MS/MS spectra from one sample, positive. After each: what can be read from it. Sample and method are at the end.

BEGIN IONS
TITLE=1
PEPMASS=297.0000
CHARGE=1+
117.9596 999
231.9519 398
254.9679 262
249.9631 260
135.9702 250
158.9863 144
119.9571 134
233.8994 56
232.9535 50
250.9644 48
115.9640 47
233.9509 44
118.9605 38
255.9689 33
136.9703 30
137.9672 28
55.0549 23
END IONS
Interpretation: Reads as inorganic or metal-containing ion. Confidence 0.80. Retention 11.0 min.

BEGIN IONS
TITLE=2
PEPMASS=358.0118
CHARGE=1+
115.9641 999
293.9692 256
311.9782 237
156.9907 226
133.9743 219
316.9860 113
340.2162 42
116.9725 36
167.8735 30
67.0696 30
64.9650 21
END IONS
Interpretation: Reads as inorganic or metal-containing ion. Confidence 0.80. Retention 10.9 min.

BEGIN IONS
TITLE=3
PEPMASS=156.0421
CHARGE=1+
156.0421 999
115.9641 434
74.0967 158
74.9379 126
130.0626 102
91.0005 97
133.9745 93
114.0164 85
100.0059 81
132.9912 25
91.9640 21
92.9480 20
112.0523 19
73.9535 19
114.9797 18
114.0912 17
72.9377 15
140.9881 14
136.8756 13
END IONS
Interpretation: Reads as inorganic or metal-containing ion. This scan alone may not settle the call. Confidence 0.78. Retention 11.0 min.

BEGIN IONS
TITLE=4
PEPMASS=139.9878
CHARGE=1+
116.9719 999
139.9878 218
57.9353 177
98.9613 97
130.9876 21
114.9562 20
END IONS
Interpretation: Reads as inorganic or metal-containing ion. Confidence 0.80. Retention 11.0 min.

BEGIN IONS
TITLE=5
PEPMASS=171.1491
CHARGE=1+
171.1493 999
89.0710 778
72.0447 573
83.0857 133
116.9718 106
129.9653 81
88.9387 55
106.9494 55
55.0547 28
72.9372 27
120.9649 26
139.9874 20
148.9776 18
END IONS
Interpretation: Tentatively 3-Cyclohexyl-1,1-dimethylurea, CN(C)C(=O)NC1CCCCC1 (C9H18N2O, [M+H]+). Confidence 0.52. Retention 10.9 min.
Peak assignments: m/z 171.1493 precursor; m/z 89.0710 C3H9N2O+; m/z 83.0857 C6H11+; m/z 72.0447 C3H6NO+
Possible structures for C9H18N2O [M+H]+ (probability): 0.52 3-Cyclohexyl-1,1-dimethylurea, CN(C)C(=O)NC1CCCCC1; 0.48 none of these

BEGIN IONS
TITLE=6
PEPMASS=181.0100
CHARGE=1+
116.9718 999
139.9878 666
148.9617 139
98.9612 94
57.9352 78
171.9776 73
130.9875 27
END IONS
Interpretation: Reads as inorganic or metal-containing ion. Confidence 0.80. Retention 11.0 min.

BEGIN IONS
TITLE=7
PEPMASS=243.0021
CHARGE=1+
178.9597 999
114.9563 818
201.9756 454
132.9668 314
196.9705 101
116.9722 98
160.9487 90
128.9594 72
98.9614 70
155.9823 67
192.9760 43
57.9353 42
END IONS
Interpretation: Reads as inorganic or metal-containing ion. Confidence 0.80. Retention 10.9 min.

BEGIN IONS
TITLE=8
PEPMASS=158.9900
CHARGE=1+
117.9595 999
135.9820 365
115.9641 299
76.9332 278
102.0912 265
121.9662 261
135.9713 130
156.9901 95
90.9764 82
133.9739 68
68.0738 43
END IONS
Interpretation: Reads as inorganic or metal-containing ion. Confidence 0.80. Retention 10.9 min.

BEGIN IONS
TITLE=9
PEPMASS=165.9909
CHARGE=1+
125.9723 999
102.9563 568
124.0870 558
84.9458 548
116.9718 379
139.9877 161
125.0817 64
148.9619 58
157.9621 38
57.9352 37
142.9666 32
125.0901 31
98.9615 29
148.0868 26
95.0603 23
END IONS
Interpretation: Reads as inorganic or metal-containing ion. Confidence 0.80. Retention 10.8 min.

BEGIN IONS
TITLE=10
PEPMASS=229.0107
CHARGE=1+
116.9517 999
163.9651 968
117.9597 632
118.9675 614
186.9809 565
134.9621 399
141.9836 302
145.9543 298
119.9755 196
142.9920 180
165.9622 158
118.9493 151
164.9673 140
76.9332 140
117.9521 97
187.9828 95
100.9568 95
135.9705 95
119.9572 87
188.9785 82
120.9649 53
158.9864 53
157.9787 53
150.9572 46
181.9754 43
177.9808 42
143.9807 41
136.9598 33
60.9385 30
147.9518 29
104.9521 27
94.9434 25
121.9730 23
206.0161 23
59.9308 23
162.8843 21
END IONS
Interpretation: Reads as inorganic or metal-containing ion. Confidence 0.80. Retention 10.9 min.

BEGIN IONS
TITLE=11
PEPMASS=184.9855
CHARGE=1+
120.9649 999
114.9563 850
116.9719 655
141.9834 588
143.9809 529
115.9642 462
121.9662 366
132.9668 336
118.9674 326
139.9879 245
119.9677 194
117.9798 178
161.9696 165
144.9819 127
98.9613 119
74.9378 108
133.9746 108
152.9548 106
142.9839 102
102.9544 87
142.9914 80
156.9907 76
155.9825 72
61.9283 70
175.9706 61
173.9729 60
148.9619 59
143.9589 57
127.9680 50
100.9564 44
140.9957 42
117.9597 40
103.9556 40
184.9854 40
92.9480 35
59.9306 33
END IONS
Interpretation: Reads as inorganic or metal-containing ion. Confidence 0.80. Retention 10.9 min.

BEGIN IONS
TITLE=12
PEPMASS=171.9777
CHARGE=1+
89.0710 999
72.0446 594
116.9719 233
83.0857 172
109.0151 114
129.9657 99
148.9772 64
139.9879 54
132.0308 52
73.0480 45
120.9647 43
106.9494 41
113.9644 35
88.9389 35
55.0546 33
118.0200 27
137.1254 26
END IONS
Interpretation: Formula: undetermined. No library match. Retention 11.0 min.

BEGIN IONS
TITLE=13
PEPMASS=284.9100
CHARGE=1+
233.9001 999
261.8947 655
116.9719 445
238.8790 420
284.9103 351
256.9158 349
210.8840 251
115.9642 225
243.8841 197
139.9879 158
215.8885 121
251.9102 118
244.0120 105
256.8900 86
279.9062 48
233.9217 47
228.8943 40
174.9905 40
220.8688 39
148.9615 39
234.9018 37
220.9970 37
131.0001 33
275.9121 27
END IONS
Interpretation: Reads as inorganic or metal-containing ion. Confidence 0.80. Retention 10.9 min.

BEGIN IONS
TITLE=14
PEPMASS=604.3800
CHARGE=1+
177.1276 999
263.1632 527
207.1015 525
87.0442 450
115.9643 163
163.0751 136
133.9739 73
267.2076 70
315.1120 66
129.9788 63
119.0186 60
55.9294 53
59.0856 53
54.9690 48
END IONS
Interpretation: Fragments with one fitting formula: 87.0442 C4H7O2+, 59.0856 C4H11+. Formula: undetermined. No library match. Retention 10.9 min.

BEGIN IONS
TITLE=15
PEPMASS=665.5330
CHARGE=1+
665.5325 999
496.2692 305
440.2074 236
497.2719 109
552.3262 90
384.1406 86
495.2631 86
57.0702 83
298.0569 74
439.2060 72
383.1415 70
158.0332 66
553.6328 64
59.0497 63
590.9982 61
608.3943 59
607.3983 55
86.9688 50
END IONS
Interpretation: Best ion formula, uncertain: C38H74NaO7+. Another ion of the same compound would help confirm this. Retention 10.8 min.

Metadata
Sample origin: Mus musculus
MS platform: Q Exactive
Study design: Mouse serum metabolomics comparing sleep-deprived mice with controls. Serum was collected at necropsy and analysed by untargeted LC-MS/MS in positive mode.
Extract: methanol-water (4:1)
Treatment: control (no sleep deprivation)
Health: healthy
Material: serum
Strain: C57BL/6N
Method: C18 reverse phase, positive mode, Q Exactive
Project: ONR Primary - plasma
